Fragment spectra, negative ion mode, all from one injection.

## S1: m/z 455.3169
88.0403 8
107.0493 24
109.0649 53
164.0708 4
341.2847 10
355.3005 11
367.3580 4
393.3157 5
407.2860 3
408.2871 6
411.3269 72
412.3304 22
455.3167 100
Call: Mass differences fit CO2 to 411.3269. Small ions: 88.0403 C3H6NO2-. No confident formula. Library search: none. Energy setting: 28.

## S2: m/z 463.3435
96.9591 8
136.0521 9
419.3533 100 C27H47O3- (loss of CO2)
420.3563 28
463.3390 10 precursor
Call: Best ion formula, uncertain: C28H47O5-. Estimated probability 0.78. Energy setting: 28.

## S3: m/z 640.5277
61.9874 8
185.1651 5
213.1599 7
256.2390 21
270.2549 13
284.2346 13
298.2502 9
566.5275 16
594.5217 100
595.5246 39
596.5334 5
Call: Mass differences fit CH2O2 to 594.5217, C2H2O3 to 566.5275. No confident formula. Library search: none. Energy setting: 28.
